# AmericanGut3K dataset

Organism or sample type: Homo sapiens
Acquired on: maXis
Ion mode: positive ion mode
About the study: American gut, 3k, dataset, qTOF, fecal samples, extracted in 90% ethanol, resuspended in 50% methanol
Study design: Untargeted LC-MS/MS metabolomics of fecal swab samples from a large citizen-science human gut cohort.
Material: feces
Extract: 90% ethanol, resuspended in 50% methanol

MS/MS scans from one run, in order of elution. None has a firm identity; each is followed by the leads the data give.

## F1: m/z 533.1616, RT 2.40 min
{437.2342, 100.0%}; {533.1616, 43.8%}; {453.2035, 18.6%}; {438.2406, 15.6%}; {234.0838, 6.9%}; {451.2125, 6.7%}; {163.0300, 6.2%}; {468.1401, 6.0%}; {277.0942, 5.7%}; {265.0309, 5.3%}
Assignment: Losses from the precursor: SO3 to 453.2035. No confident formula. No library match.

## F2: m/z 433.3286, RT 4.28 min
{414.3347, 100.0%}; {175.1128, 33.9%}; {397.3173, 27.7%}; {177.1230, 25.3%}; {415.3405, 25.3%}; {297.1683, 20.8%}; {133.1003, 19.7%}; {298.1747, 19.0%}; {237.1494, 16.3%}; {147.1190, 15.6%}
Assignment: Small ions: 133.1003 C10H13+. No confident formula. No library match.

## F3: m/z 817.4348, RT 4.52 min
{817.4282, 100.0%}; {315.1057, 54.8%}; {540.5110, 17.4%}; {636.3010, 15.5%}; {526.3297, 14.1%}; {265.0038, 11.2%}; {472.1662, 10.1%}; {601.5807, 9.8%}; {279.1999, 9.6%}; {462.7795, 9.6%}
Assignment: Best ion formula, uncertain: C42H66NaO14+.

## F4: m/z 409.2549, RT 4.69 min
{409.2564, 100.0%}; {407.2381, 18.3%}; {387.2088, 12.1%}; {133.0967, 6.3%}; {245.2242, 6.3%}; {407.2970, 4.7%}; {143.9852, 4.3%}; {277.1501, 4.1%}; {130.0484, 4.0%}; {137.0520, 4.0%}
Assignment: Small ions: 133.0967 C5H13N2O2+. No confident formula. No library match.

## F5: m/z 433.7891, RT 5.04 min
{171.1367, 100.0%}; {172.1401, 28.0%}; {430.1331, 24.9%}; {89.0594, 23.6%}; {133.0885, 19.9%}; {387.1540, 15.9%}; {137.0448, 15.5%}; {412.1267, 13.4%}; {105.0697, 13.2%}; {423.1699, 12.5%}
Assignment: Small ions: 171.1367 C10H19O2+, 137.0448 C5H5N4O+, 105.0697 C8H9+, 89.0594 C4H9O2+. Commonly read as 89.0594 (polyethylene glycol unit), though other structures fit. No confident formula. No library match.

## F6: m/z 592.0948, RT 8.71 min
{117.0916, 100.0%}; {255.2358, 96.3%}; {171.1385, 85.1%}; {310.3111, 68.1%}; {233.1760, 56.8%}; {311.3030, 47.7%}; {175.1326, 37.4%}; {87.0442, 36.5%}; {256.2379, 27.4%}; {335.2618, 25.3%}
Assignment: Small ions: 87.0442 C4H7O2+. No confident formula. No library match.

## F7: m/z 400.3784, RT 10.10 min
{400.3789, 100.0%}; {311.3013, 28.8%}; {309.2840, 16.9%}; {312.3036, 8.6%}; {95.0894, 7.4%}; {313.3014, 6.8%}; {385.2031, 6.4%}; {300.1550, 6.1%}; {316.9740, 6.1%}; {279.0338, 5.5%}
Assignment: The ion is C24H50NO3+. This scan alone may not settle the call.
